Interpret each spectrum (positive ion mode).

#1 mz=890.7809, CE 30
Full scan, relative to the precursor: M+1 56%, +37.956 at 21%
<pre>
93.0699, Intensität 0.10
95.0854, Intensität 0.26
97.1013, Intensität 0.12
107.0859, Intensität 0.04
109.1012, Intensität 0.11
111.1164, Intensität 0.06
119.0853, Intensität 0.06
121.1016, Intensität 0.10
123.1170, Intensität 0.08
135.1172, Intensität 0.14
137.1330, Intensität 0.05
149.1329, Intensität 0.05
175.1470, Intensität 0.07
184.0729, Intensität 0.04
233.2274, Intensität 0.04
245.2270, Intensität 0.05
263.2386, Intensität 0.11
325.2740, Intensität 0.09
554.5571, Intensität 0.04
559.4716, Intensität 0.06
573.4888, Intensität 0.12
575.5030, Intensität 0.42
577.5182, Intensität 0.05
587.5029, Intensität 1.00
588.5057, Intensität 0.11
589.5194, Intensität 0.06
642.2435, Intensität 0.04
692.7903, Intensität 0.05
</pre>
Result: Tentative composition C55H104NO7+. Observed at 19.4 min.
Assigned peaks: 589.5194 C38H69O4+; 587.5029 C38H67O4+; 577.5182 C37H69O4+; 575.5030 C37H67O4+; 559.4716 C36H63O4+; 325.2740 C20H37O3+; 175.1470 C13H19+; 149.1329 C11H17+; 137.1330 C10H17+; 135.1172 C10H15+; 123.1170 C9H15+; 121.1016 C9H13+; 119.0853 C9H11+; 111.1164 C8H15+; 109.1012 C8H13+; 107.0859 C8H11+; 97.1013 C7H13+; 95.0854 C7H11+; 93.0699 C7H9+

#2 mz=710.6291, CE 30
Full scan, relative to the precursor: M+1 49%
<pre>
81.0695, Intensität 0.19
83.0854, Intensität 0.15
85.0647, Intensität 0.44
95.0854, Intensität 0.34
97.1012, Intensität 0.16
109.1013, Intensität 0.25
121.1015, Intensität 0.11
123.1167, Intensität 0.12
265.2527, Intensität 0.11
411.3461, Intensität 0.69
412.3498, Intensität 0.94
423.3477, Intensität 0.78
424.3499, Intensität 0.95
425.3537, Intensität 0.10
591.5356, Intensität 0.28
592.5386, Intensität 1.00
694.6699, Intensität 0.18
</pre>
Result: The ion is C43H84NO6+. Observed at 19.3 min.

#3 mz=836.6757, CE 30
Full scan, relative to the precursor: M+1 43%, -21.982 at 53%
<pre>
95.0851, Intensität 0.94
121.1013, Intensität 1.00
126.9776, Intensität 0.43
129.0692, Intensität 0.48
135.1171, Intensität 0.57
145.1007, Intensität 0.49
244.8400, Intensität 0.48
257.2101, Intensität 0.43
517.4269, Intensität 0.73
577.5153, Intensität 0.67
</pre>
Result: Tentative composition C53H90NO6+. Confidence 0.75. Observed at 19.2 min.
Assigned peaks: 517.4269 C36H55NO+•; 257.2101 C15H29O3+; 145.1007 C11H13+; 135.1171 C10H15+; 129.0692 C10H9+; 121.1013 C9H13+; 95.0851 C7H11+

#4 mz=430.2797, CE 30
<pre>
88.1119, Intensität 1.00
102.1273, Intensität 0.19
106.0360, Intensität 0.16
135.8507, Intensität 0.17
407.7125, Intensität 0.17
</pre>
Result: Small ions: 102.1273 C6H16N+, 88.1119 C5H14N+. The spectrum may be mixed. Observed at 19.2 min.

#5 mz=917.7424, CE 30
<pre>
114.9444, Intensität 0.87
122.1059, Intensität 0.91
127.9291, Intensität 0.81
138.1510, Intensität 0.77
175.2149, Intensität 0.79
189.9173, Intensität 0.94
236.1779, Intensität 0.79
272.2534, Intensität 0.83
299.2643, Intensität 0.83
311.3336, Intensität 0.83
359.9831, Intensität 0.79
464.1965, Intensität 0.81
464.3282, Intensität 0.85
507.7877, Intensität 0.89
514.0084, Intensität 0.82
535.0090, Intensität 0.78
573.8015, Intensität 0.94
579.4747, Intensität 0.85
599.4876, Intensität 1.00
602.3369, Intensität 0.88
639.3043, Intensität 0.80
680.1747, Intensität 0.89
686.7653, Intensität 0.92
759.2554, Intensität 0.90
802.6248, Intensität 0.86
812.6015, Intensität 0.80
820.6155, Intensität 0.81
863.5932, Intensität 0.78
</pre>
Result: Tentative composition C59H98NO6+. What was isolated is the M+1 isotope of that ion. The spectrum may be mixed. Observed at 19.4 min.

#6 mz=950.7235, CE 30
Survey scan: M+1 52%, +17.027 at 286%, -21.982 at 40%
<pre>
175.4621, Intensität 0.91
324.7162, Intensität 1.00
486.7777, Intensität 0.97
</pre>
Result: The ion is C62H96NO6+. A better scan would help confirm this. Some main peaks are unassigned, so the spectrum may be mixed. Observed at 19.3 min.

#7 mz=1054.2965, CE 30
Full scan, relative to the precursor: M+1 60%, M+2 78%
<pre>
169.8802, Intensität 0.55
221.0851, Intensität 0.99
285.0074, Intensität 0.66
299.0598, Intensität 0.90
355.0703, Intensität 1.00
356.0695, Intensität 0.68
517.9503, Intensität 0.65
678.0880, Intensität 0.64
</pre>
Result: Likely siloxane background ion. A better scan would help confirm this. Confidence 0.93. Observed at 19.4 min.

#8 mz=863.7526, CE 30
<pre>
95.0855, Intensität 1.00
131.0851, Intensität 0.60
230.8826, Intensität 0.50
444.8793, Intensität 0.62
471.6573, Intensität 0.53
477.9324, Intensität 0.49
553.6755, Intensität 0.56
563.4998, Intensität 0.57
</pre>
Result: The ion is C53H100NO7+. What was isolated is the M+1 isotope of that ion. The spectrum may be mixed. Observed at 19.3 min.

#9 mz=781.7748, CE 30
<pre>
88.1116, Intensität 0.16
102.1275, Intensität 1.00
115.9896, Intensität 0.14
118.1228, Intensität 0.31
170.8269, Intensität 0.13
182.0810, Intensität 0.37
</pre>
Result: Small ions: 118.1228 C6H16NO+, 102.1275 C6H16N+, 88.1116 C5H14N+. The spectrum may be mixed. Observed at 19.2 min.

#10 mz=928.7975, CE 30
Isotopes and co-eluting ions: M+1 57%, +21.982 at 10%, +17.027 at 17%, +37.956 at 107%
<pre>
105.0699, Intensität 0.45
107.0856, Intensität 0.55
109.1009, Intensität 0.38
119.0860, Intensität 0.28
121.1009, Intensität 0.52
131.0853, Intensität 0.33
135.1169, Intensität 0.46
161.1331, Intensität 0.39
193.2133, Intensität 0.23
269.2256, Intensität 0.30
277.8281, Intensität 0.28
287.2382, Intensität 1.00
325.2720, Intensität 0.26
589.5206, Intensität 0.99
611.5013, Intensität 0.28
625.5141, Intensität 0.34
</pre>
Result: The ion is C58H106NO7+. Class: Glycerolipids. Confidence 0.98. Observed at 19.4 min.
Assigned peaks: 611.5013 C40H67O4+; 269.2256 C20H29+; 161.1331 C12H17+; 135.1169 C10H15+; 131.0853 C10H11+; 121.1009 C9H13+; 119.0860 C9H11+; 109.1009 C8H13+; 107.0856 C8H11+; 105.0699 C8H9+

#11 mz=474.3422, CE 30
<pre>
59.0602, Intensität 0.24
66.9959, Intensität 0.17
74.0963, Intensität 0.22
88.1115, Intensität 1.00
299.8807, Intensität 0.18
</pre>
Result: Small ions: 88.1115 C5H14N+, 74.0963 C4H12N+, 59.0602 C2H7N2+. The spectrum may be mixed. Observed at 19.1 min.

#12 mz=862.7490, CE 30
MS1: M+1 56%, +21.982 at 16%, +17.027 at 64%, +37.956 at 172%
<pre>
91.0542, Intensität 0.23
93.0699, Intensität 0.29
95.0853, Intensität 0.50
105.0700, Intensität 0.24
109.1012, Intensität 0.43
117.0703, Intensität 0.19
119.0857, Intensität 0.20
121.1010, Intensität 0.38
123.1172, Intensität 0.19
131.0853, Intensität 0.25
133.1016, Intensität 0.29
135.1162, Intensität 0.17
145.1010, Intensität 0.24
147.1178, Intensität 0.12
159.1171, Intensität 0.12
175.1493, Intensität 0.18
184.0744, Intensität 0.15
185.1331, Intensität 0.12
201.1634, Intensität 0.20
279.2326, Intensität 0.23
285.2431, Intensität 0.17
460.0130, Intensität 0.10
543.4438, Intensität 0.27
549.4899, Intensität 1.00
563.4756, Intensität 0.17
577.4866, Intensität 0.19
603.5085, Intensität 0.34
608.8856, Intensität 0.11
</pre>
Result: The ion is C53H100NO7+. Class: Glycerolipids. Confidence 0.97. Observed at 19.4 min.
Assigned peaks: 201.1634 C15H21+; 185.1331 C14H17+; 184.0744 C12H10NO+; 159.1171 C12H15+; 145.1010 C11H13+; 135.1162 C10H15+; 133.1016 C10H13+; 131.0853 C10H11+; 123.1172 C9H15+; 121.1010 C9H13+; 119.0857 C9H11+; 117.0703 C9H9+; 109.1012 C8H13+; 105.0700 C8H9+; 95.0853 C7H11+; 93.0699 C7H9+; 91.0542 C7H7+

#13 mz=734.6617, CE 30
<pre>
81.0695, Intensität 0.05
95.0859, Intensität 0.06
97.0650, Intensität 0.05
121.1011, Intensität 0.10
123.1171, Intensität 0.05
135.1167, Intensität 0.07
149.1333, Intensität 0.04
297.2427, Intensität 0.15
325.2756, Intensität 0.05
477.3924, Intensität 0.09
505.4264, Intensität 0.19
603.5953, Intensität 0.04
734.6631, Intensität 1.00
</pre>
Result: Tentative composition C44H89NNaO5+. Class: Sphingolipids. Another ion of the same compound would help confirm this. Confidence 0.85. The spectrum may be mixed. Observed at 19.2 min.
Assigned peaks: 734.6631 C44H89NNaO5+ precursor; 297.2427 C18H33O3+; 135.1167 C10H15+; 123.1171 C9H15+; 121.1011 C9H13+; 97.0650 C6H9O+; 95.0859 C7H11+; 81.0695 C6H9+

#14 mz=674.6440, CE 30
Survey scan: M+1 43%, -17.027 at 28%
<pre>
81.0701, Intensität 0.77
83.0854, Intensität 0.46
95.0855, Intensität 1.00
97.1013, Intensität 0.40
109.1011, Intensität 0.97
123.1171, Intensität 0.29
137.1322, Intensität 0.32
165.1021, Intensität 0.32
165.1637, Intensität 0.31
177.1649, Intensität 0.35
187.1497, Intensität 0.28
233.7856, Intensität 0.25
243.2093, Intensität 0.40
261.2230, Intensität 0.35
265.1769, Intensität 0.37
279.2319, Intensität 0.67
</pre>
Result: Ion C44H84NO3+, likely [M+NH4]+ of C44H80O3; structure open. Confidence 0.84. Observed at 19.2 min.
Assigned peaks: 279.2319 C18H31O2+; 165.1637 C12H21+; 137.1322 C10H17+; 123.1171 C9H15+; 109.1011 C8H13+; 97.1013 C7H13+; 95.0855 C7H11+; 83.0854 C6H11+; 81.0701 C6H9+

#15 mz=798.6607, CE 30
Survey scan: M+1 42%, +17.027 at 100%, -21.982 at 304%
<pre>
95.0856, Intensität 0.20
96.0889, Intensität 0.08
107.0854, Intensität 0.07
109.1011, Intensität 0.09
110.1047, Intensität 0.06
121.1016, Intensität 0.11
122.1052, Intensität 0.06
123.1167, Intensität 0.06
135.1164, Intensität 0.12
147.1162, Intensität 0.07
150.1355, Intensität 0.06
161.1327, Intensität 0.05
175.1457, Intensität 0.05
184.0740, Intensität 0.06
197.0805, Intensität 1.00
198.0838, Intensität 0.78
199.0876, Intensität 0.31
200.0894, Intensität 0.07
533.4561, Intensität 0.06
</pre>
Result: Ion C50H88NO6+, likely [M+NH4]+ of C50H84O6; structure open. Class: Glycerolipids. A better scan would help confirm this. Confidence 0.93. Observed at 19.4 min.
Assigned peaks: 533.4561 C34H61O4+; 197.0805 C10H13O4+; 161.1327 C12H17+; 147.1162 C11H15+; 135.1164 C10H15+; 123.1167 C9H15+; 121.1016 C9H13+; 109.1011 C8H13+; 107.0854 C8H11+; 95.0856 C7H11+

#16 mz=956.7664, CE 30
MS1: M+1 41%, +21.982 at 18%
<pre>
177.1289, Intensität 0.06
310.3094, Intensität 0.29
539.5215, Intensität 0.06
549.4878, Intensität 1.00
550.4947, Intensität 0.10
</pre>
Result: Tentatively CCCCCCCCC=CCCCCCCCC(=O)OCC(COP(=O)(O)OCCNC(=O)CCCCCCCCCCCCCCCCC)OC(=O)CCCCCCCCCCCCC or a related isomer (C55H106NO9P, [M+H]+). Class: Glycerophospholipids. Confidence 0.52. Observed at 19.3 min.
Assigned peaks: 550.4947 C31H69NO4P+; 549.4878 C35H65O4+; 310.3094 C20H40NO+

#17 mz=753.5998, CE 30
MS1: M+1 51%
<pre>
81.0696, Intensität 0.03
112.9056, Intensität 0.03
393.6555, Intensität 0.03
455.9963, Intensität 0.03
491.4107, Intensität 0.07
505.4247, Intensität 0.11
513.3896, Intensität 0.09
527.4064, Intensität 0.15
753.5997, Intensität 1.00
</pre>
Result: Tentative composition C46H82NaO6+. Observed at 19.3 min.
Assigned peaks: 753.5997 C46H82NaO6+ precursor; 527.4064 C32H56NaO4+; 513.3896 C31H54NaO4+; 505.4247 C32H57O4+; 81.0696 C6H9+

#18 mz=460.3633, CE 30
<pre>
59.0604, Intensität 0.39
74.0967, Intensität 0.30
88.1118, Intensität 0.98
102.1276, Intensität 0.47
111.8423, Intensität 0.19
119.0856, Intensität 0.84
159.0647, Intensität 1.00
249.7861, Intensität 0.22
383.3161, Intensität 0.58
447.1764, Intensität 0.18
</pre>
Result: Tentative composition C25H50NO6+. Confidence 0.80. The spectrum may be mixed. Observed at 19.3 min.
Assigned peaks: 159.0647 C7H11O4+; 119.0856 C9H11+

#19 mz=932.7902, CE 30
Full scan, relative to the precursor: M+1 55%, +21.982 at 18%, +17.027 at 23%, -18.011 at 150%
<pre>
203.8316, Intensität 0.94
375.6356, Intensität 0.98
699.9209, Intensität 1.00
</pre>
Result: Tentative composition C57H106NO8+. A better scan would help confirm this. Some main peaks are unassigned, so the spectrum may be mixed. Observed at 19.3 min.

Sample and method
MS platform: Thermo Orbitrap ID-X Tribrid
Method: positive mode lipidomics, C18
Run type: pooled QC
Sample: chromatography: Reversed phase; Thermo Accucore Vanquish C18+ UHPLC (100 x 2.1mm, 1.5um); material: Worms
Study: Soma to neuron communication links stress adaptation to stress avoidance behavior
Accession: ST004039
